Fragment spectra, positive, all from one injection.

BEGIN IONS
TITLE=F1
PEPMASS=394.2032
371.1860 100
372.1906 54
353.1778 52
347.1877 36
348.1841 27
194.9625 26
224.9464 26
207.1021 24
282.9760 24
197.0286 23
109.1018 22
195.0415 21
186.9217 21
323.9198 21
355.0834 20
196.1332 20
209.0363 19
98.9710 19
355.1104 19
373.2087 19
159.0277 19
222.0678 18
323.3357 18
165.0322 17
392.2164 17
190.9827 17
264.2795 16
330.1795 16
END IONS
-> Unassigned. Retention time: 396 s.

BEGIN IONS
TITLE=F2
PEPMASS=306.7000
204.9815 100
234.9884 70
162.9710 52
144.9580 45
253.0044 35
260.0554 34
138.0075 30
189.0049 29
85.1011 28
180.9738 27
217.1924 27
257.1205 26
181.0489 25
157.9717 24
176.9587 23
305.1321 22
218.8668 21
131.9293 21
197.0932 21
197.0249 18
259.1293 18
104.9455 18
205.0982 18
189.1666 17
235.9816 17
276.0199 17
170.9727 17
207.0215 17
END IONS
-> Not annotated. Retention time: 402 s.

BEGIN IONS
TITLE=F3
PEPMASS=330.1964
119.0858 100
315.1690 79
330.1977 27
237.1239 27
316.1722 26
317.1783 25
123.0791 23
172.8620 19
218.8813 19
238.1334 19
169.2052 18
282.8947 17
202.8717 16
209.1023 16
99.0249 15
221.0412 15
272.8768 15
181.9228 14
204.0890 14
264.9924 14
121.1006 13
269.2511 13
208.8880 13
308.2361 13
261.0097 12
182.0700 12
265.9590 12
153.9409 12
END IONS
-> Best ion formula, uncertain: C22H24N3+. This scan alone may not settle the call. Much of the strong signal is not assigned to this ion. Retention time: 408 s.

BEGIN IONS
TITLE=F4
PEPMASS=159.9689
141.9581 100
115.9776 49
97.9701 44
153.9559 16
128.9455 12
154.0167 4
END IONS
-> Reads as inorganic or metal-containing ion. Estimated probability 0.80. Retention time: 409 s.

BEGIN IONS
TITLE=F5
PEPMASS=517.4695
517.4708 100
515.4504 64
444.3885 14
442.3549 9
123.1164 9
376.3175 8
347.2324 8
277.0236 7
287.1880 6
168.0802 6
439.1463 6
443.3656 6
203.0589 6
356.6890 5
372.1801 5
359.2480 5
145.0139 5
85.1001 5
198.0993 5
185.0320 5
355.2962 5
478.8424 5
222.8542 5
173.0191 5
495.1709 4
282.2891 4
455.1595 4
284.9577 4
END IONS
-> Unknown. Retention time: 430 s.

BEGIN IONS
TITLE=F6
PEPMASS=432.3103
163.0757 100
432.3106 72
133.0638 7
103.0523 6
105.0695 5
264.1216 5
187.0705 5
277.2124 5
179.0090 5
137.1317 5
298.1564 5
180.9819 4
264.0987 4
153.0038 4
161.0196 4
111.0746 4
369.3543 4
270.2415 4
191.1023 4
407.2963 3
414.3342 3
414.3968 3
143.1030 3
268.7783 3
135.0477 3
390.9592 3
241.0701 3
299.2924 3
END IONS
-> Best ion formula, uncertain: C26H42NO4+. Estimated probability 0.85. Retention time: 477 s.
Peak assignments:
- 105.0695 = C8H9+
- 133.0638 = C9H9O+
- 137.1317 = C10H17+
- 163.0757 = C10H11O2+
- 264.1216 = C14H18NO4+ (C12H24 lost)
- 432.3106 = C26H42NO4+ (precursor)

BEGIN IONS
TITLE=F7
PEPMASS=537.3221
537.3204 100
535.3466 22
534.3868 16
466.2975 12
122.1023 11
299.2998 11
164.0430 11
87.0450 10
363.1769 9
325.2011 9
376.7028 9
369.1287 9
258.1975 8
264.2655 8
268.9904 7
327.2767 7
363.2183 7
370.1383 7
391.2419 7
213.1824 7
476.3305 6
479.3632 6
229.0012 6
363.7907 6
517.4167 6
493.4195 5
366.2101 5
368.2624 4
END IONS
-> No confident match or formula. Retention time: 478 s.

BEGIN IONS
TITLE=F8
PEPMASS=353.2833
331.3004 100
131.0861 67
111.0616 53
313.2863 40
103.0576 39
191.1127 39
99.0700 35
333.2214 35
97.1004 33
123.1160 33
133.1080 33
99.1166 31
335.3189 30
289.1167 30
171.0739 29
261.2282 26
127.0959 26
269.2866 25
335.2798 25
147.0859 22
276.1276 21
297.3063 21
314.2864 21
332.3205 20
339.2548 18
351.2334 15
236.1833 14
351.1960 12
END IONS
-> Unassigned. Retention time: 487 s.

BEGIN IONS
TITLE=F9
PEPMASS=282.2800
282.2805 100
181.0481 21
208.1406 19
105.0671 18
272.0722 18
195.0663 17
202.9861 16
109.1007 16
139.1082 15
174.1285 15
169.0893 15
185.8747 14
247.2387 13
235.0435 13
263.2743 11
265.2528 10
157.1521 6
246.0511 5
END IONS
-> Best ion formula, uncertain: C18H36NO+. This scan alone may not settle the call. Much of the strong signal is not assigned to this ion. Retention time: 491 s.

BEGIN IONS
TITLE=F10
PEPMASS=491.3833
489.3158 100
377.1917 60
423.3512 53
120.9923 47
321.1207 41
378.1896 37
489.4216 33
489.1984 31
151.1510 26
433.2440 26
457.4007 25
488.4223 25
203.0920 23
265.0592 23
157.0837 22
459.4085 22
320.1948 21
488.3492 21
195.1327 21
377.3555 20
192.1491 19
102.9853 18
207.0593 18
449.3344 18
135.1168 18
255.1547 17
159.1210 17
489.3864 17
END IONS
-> Losses from the precursor: C3H6 to 449.3344. Retention time: 501 s.

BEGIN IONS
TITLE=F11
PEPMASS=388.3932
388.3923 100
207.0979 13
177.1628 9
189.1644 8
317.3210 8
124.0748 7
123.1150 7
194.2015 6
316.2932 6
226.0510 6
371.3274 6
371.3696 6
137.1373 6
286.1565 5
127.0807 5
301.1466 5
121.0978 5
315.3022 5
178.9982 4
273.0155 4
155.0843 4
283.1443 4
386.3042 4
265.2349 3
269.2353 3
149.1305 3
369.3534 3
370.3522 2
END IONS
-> Best ion formula, uncertain: C27H50N+. Retention time: 522 s.

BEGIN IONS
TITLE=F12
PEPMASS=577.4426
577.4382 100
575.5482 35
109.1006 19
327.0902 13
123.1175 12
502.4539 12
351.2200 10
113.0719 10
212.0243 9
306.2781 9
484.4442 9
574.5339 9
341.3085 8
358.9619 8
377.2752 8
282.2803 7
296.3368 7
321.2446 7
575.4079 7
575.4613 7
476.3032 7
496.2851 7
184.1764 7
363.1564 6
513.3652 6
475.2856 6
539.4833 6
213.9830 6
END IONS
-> Not annotated. Retention time: 530 s.

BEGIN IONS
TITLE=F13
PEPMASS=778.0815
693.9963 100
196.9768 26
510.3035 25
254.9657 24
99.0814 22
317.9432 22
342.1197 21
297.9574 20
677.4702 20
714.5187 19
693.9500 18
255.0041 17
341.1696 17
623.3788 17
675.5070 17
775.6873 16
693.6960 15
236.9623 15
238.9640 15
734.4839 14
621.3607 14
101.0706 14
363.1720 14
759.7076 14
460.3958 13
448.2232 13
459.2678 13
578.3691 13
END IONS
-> Not annotated. Retention time: 566 s.

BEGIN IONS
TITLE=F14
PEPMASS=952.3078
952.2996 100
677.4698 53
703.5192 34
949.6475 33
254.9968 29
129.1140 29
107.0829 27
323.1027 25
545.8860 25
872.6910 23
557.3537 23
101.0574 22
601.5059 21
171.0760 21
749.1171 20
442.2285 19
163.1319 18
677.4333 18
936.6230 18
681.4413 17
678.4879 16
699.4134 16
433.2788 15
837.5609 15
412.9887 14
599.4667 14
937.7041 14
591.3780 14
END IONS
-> Not annotated. Retention time: 571 s.

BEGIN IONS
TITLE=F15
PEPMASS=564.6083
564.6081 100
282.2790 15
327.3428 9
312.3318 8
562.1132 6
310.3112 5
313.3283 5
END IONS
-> Best ion formula, uncertain: C38H78NO+. Retention time: 593 s.

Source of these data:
Source: Homo sapiens
Mass spectrometer: maXis
Preparation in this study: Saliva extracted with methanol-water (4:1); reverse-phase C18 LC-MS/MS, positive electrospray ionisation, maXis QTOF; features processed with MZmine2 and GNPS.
This injection: dentition stage: Mixed; method: C18 reverse phase, ESI positive, maXis; extract: methanol-water (4:1); material: saliva; clinical group: severe dental caries
Study: Children Saliva
